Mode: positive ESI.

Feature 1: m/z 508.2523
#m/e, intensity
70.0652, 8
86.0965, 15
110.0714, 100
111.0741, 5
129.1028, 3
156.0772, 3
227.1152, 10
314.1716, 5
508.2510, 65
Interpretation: Ion C22H34N7O7+, likely [M+H]+ of C22H33N7O7; structure open. A better scan would help confirm this. (p = 0.87). RT 78 s.
Ranked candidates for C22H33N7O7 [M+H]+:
  CCC(C)C(NC(=O)CNC(=O)C1CCC(=O)N1)C(=O)NC(Cc1cnc[nH]1)C(=O)NC(C)C(=O)O (in silico), p=17%
  none of these, p=83%
Peak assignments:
  508.2510 C22H34N7O7+ (precursor)
  227.1152 C11H17NO4+•
  110.0714 C5H8N3+
  86.0965 C5H12N+
  70.0652 C4H8N+

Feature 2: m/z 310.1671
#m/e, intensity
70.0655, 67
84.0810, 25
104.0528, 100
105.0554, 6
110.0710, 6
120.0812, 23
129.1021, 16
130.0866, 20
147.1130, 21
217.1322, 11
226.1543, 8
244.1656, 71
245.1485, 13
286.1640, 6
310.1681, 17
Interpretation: The ion is C17H20N5O+. May be an in-source fragment. Some main peaks are unassigned, so the spectrum may be mixed. RT 79 s.

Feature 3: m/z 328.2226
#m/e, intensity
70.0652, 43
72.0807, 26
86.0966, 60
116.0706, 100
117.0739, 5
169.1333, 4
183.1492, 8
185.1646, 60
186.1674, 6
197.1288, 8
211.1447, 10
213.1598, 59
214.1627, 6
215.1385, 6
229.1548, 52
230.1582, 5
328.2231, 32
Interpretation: [M+H]+ of C16H29N3O4; a weak lead is Leu-Val-Pro, CC(C)CC(N)C(=O)NC(C(=O)N1CCCC1C(=O)O)C(C)C or something close to it. Likely class: Carboxylic acids and derivatives. (p = 0.52). RT 79 s.
Ranked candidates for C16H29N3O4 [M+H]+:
  Ile-Val-Pro, CCC(C)C(N)C(=O)NC(C(=O)N1CCCC1C(=O)O)C(C)C, p=10%
  Val-Ile-Pro, CCC(C)C(NC(=O)C(N)C(C)C)C(=O)N1CCCC1C(=O)O, p=8%
  Leu-Val-Pro, CC(C)CC(N)C(=O)NC(C(=O)N1CCCC1C(=O)O)C(C)C, p=6%
  Val-Leu-Pro, CC(C)CC(NC(=O)C(N)C(C)C)C(=O)N1CCCC1C(=O)O, p=4%
  none of these, p=72%
Peak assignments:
  328.2231 C16H30N3O4+ (precursor)
  229.1548 C11H21N2O3+ loss of C5H9NO
  215.1385 C10H19N2O3+
  213.1598 C11H21N2O2+
  211.1447 C11H19N2O2+
  197.1288 C10H17N2O2+
  185.1646 C10H21N2O+
  116.0706 C5H10NO2+
  86.0966 C5H12N+
  72.0807 C4H10N+
  70.0652 C4H8N+

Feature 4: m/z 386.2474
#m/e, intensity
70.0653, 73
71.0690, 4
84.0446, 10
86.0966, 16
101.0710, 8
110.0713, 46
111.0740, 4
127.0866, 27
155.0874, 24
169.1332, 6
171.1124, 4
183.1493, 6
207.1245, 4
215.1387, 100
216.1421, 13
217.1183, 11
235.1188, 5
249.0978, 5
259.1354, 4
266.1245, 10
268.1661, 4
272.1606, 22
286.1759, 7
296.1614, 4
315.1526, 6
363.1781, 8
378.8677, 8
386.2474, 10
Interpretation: By mass alone: 127.0866 C6H11N2O+, 110.0713 C5H8N3+, 101.0710 C4H9N2O+, 86.0966 C5H12N+, 84.0446 C4H6NO+, 70.0653 C4H8N+. Often a marker: 110.0713 (histidine immonium), 86.0966 (leucine or isoleucine immonium), 70.0653 (proline immonium); isomers are possible. No confident formula. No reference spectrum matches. RT 75 s.

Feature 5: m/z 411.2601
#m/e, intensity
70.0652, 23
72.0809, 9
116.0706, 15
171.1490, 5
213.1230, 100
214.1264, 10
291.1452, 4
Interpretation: [M+H]+ of C20H34N4O5; probably CC(C)C(N)C(=O)NC(C(=O)N1CCCC1C(=O)N1CCCC1C(=O)O)C(C)C or a near isomer. (p = 0.76). RT 68 s.
Ranked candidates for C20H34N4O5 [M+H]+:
  CC(C)C(N)C(=O)NC(C(=O)N1CCCC1C(=O)N1CCCC1C(=O)O)C(C)C, p=76%
  none of these, p=24%
Peak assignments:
  213.1230 C10H17N2O3+
  171.1490 C9H19N2O+
  116.0706 C5H10NO2+
  72.0809 C4H10N+
  70.0652 C4H8N+

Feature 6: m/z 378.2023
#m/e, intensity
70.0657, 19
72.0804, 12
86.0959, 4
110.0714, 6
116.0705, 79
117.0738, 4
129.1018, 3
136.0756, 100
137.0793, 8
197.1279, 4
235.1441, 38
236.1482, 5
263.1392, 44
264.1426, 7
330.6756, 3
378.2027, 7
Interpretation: [M+H]+ of C19H27N3O5; a weak lead is Tyr-Val-Pro, CC(C)C(NC(=O)C(N)Cc1ccc(O)cc1)C(=O)N1CCCC1C(=O)O or something close to it. Likely class: Carboxylic acids and derivatives. (p = 0.52). RT 70 s.
Ranked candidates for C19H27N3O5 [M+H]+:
  Val-Tyr-Pro, CC(C)C(N)C(=O)NC(Cc1ccc(O)cc1)C(=O)N1CCCC1C(=O)O, p=27%
  Tyr-Val-Pro, CC(C)C(NC(=O)C(N)Cc1ccc(O)cc1)C(=O)N1CCCC1C(=O)O, p=20%
  none of these, p=53%
Peak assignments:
  378.2027 C19H28N3O5+ (precursor)
  263.1392 C14H19N2O3+
  235.1441 C13H19N2O2+
  136.0756 C8H10NO+
  116.0705 C5H10NO2+
  110.0714 C5H8N3+
  86.0959 C5H12N+
  72.0804 C4H10N+
  70.0657 C4H8N+

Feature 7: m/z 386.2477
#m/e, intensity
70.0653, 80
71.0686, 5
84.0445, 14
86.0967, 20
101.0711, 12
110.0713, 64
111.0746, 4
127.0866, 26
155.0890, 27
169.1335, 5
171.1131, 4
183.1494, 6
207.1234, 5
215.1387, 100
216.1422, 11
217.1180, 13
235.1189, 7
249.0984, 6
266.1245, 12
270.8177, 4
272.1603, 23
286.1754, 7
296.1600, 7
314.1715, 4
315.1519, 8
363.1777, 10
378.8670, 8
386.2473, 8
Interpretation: By mass alone: 169.1335 C9H17N2O+, 127.0866 C6H11N2O+, 110.0713 C5H8N3+, 101.0711 C4H9N2O+, 86.0967 C5H12N+, 84.0445 C4H6NO+, 70.0653 C4H8N+. Often a marker: 110.0713 (histidine immonium), 86.0967 (leucine or isoleucine immonium), 70.0653 (proline immonium); isomers are possible. No confident formula. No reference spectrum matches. RT 71 s.

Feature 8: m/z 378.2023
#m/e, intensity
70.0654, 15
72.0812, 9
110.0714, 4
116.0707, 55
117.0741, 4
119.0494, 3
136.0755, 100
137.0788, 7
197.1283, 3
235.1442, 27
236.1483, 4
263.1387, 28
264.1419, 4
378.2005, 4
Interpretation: [M+H]+ of C19H27N3O5; a weak lead is Tyr-Val-Pro, CC(C)C(NC(=O)C(N)Cc1ccc(O)cc1)C(=O)N1CCCC1C(=O)O or something close to it. Likely class: Carboxylic acids and derivatives. (p = 0.52). RT 72 s.
Ranked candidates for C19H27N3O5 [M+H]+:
  Val-Tyr-Pro, CC(C)C(N)C(=O)NC(Cc1ccc(O)cc1)C(=O)N1CCCC1C(=O)O, p=27%
  Tyr-Val-Pro, CC(C)C(NC(=O)C(N)Cc1ccc(O)cc1)C(=O)N1CCCC1C(=O)O, p=20%
  none of these, p=53%
Peak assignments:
  378.2005 C19H28N3O5+ (precursor)
  263.1387 C14H19N2O3+
  235.1442 C13H19N2O2+
  136.0755 C8H10NO+
  116.0707 C5H10NO2+
  110.0714 C5H8N3+
  72.0812 C4H10N+
  70.0654 C4H8N+

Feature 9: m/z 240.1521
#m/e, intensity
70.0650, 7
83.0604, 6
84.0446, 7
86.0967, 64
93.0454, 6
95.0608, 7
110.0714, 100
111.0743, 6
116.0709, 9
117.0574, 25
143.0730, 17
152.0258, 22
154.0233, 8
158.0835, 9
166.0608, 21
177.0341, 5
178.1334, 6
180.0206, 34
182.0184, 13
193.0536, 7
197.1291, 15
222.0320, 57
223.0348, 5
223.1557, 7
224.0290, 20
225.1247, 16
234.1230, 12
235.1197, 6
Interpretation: By mass alone: 110.0714 C5H8N3+, 95.0608 C5H7N2+, 86.0967 C5H12N+, 83.0604 C4H7N2+, 70.0650 C4H8N+. Often a marker: 110.0714 (histidine immonium), 86.0967 (leucine or isoleucine immonium); isomers are possible. No confident formula. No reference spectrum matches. RT 69 s.

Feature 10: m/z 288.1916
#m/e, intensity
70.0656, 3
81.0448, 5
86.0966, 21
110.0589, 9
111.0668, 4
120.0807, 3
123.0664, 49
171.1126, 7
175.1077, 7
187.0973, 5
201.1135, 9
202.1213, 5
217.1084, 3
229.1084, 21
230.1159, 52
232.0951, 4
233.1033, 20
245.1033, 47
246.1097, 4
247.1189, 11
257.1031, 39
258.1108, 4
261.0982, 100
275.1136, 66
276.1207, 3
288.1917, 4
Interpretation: Ion formula probably C13H26N3O4+. Some main peaks are unassigned, so the spectrum may be mixed. RT 69 s.

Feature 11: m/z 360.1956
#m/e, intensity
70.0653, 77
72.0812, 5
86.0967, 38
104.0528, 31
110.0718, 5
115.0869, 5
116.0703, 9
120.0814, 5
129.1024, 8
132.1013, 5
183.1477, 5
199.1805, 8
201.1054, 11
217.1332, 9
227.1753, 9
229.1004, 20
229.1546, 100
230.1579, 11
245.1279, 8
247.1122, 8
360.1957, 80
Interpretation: Ion C16H30N3O4S+, likely [M+H]+ of C16H29N3O4S; structure open. (p = 0.87). RT 66 s.
Ranked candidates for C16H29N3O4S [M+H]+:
  Met-Pro-Leu, CSCCC(N)C(=O)N1CCCC1C(=O)NC(CC(C)C)C(=O)O, p=20%
  Met-Pro-Ile, CCC(C)C(NC(=O)C1CCCN1C(=O)C(N)CCSC)C(=O)O, p=17%
  none of these, p=63%
Peak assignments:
  360.1957 C16H30N3O4S+ (precursor)
  247.1122 C10H19N2O3S+
  245.1279 C14H17N2O2+
  229.1546 C11H21N2O3+
  229.1004 C10H17N2O2S+
  227.1753 C12H23N2O2+
  217.1332 C13H17N2O+
  201.1054 C9H17N2OS+
  199.1805 C11H23N2O+
  132.1013 C6H14NO2+
  129.1024 C6H13N2O+
  120.0814 C8H10N+
  116.0703 C5H10NO2+
  115.0869 C5H11N2O+
  110.0718 C5H8N3+
  104.0528 C4H10NS+
  86.0967 C5H12N+
  72.0812 C4H10N+
  70.0653 C4H8N+

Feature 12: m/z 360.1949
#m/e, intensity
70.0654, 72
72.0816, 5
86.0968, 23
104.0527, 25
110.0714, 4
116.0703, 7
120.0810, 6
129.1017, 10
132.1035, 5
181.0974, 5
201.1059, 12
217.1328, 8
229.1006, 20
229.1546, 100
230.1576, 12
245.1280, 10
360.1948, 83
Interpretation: Ion C16H30N3O4S+, likely [M+H]+ of C16H29N3O4S; structure open. (p = 0.88). RT 68 s.
Ranked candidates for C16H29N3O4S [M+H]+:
  Met-Pro-Leu, CSCCC(N)C(=O)N1CCCC1C(=O)NC(CC(C)C)C(=O)O, p=20%
  Met-Pro-Ile, CCC(C)C(NC(=O)C1CCCN1C(=O)C(N)CCSC)C(=O)O, p=17%
  none of these, p=63%
Peak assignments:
  360.1948 C16H30N3O4S+ (precursor)
  245.1280 C14H17N2O2+
  229.1546 C11H21N2O3+
  229.1006 C10H17N2O2S+
  217.1328 C13H17N2O+
  201.1059 C9H17N2OS+
  181.0974 C9H13N2O2+
  129.1017 C6H13N2O+
  120.0810 C8H10N+
  116.0703 C5H10NO2+
  110.0714 C5H8N3+
  104.0527 C4H10NS+
  86.0968 C5H12N+
  72.0816 C4H10N+
  70.0654 C4H8N+

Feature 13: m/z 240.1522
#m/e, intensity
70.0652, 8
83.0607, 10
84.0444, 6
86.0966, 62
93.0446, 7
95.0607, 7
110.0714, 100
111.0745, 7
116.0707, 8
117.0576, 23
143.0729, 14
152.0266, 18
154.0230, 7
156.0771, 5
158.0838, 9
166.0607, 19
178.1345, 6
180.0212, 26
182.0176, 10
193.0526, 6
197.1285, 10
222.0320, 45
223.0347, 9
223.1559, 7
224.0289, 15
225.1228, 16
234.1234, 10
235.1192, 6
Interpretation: By mass alone: 110.0714 C5H8N3+, 95.0607 C5H7N2+, 93.0446 C5H5N2+, 86.0966 C5H12N+, 83.0607 C4H7N2+, 70.0652 C4H8N+. Often a marker: 110.0714 (histidine immonium), 86.0966 (leucine or isoleucine immonium); isomers are possible. No confident formula. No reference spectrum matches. RT 68 s.

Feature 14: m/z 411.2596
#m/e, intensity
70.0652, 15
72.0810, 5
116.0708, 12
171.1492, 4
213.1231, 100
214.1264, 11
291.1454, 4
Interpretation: [M+H]+ of C20H34N4O5; probably CC(C)C(N)C(=O)NC(C(=O)N1CCCC1C(=O)N1CCCC1C(=O)O)C(C)C or a near isomer. Likely class: Polypeptides. (p = 0.76). RT 67 s.
Ranked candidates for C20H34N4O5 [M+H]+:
  CC(C)C(N)C(=O)NC(C(=O)N1CCCC1C(=O)N1CCCC1C(=O)O)C(C)C, p=76%
  none of these, p=24%
Peak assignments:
  213.1231 C10H17N2O3+
  116.0708 C5H10NO2+
  72.0810 C4H10N+
  70.0652 C4H8N+

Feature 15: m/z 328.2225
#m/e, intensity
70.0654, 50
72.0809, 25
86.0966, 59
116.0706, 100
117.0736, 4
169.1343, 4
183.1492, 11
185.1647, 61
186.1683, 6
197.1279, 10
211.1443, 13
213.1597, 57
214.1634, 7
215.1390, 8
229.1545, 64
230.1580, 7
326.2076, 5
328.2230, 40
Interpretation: [M+H]+ of C16H29N3O4; a weak lead is Leu-Val-Pro, CC(C)CC(N)C(=O)NC(C(=O)N1CCCC1C(=O)O)C(C)C or something close to it. Likely class: Carboxylic acids and derivatives. (p = 0.51). RT 78 s.
Ranked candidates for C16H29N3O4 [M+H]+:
  Ile-Val-Pro, CCC(C)C(N)C(=O)NC(C(=O)N1CCCC1C(=O)O)C(C)C, p=14%
  Leu-Val-Pro, CC(C)CC(N)C(=O)NC(C(=O)N1CCCC1C(=O)O)C(C)C, p=6%
  Val-Ile-Pro, CCC(C)C(NC(=O)C(N)C(C)C)C(=O)N1CCCC1C(=O)O, p=6%
  none of these, p=74%
Peak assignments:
  328.2230 C16H30N3O4+ (precursor)
  229.1545 C11H21N2O3+ loss of C5H9NO
  215.1390 C10H19N2O3+
  213.1597 C11H21N2O2+
  211.1443 C11H19N2O2+
  197.1279 C10H17N2O2+
  185.1647 C10H21N2O+
  169.1343 C9H17N2O+
  116.0706 C5H10NO2+
  86.0966 C5H12N+
  72.0809 C4H10N+
  70.0654 C4H8N+

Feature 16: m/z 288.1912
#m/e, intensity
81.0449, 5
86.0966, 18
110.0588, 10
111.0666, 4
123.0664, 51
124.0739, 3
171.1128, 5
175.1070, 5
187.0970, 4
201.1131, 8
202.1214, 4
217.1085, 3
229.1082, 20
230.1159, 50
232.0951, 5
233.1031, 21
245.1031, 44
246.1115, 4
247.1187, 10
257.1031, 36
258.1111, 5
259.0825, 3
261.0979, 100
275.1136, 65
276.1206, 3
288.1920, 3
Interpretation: Ion formula probably C13H26N3O4+. Some main peaks are unassigned, so the spectrum may be mixed. RT 68 s.

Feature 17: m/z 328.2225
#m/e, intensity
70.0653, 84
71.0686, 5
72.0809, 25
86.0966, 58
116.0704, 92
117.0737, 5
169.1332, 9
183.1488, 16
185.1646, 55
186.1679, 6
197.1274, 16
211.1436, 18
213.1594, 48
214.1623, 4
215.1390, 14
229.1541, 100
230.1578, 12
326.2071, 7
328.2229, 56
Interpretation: [M+H]+ of C16H29N3O4; a weak lead is Leu-Val-Pro, CC(C)CC(N)C(=O)NC(C(=O)N1CCCC1C(=O)O)C(C)C or something close to it. (p = 0.52). RT 65 s.
Ranked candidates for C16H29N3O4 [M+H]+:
  Ile-Val-Pro, CCC(C)C(N)C(=O)NC(C(=O)N1CCCC1C(=O)O)C(C)C, p=14%
  Leu-Val-Pro, CC(C)CC(N)C(=O)NC(C(=O)N1CCCC1C(=O)O)C(C)C, p=6%
  Val-Ile-Pro, CCC(C)C(NC(=O)C(N)C(C)C)C(=O)N1CCCC1C(=O)O, p=6%
  none of these, p=74%
Peak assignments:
  328.2229 C16H30N3O4+ (precursor)
  229.1541 C11H21N2O3+ loss of C5H9NO
  215.1390 C10H19N2O3+
  213.1594 C11H21N2O2+
  211.1436 C11H19N2O2+
  185.1646 C10H21N2O+
  169.1332 C9H17N2O+
  116.0704 C5H10NO2+
  86.0966 C5H12N+
  72.0809 C4H10N+
  70.0653 C4H8N+

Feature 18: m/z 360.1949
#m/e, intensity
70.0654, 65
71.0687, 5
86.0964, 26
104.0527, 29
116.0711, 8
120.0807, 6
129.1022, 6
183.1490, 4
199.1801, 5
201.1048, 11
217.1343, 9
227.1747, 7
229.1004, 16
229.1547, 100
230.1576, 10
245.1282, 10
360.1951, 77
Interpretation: Ion C16H30N3O4S+, likely [M+H]+ of C16H29N3O4S; structure open. (p = 0.77). RT 67 s.
Ranked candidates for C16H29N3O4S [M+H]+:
  Met-Pro-Ile, CCC(C)C(NC(=O)C1CCCN1C(=O)C(N)CCSC)C(=O)O, p=19%
  Met-Pro-Leu, CSCCC(N)C(=O)N1CCCC1C(=O)NC(CC(C)C)C(=O)O, p=8%
  Met-Ile-Pro, CCC(C)C(NC(=O)C(N)CCSC)C(=O)N1CCCC1C(=O)O, p=7%
  Met-Leu-Pro, CSCCC(N)C(=O)NC(CC(C)C)C(=O)N1CCCC1C(=O)O, p=3%
  none of these, p=63%
Peak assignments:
  360.1951 C16H30N3O4S+ (precursor)
  245.1282 C14H17N2O2+
  229.1547 C11H21N2O3+
  229.1004 C10H17N2O2S+
  227.1747 C12H23N2O2+
  217.1343 C13H17N2O+
  201.1048 C9H17N2OS+
  199.1801 C11H23N2O+
  129.1022 C6H13N2O+
  120.0807 C8H10N+
  116.0711 C5H10NO2+
  104.0527 C4H10NS+
  86.0964 C5H12N+
  70.0654 C4H8N+

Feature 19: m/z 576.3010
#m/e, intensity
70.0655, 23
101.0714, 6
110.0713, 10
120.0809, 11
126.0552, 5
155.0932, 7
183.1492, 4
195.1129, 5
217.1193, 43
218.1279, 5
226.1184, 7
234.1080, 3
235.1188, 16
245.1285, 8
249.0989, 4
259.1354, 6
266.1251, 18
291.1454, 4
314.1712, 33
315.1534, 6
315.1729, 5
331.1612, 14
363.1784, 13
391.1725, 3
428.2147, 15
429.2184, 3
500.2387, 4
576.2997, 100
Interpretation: Ion formula probably C23H42N7O10+. This spectrum alone may not be enough to confirm it. (p = 0.68). RT 78 s.
Peak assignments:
  576.2997 C23H42N7O10+ (precursor)
  428.2147 C18H30N5O7+
  391.1725 C16H27N2O9+
  363.1784 C18H25N3O5+•
  291.1454 C14H19N4O3+
  266.1251 C11H16N5O3+
  249.0989 C11H13N4O3+
  245.1285 C14H17N2O2+
  235.1188 C11H15N4O2+
  234.1080 C8H16N3O5+
  226.1184 C10H16N3O3+
  195.1129 C10H15N2O2+
  155.0932 C6H11N4O+
  126.0552 C6H8NO2+
  120.0809 C8H10N+
  110.0713 C5H8N3+
  101.0714 C4H9N2O+
  70.0655 C4H8N+

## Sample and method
Species: Burkholderia
Acquired on: impact
Medium: LB
Time: 24 h
Extract: solid-phase extraction
Strain: Burkholderia ambifaria H14274
Data set: Burkholderia trimethoprim LB
Repository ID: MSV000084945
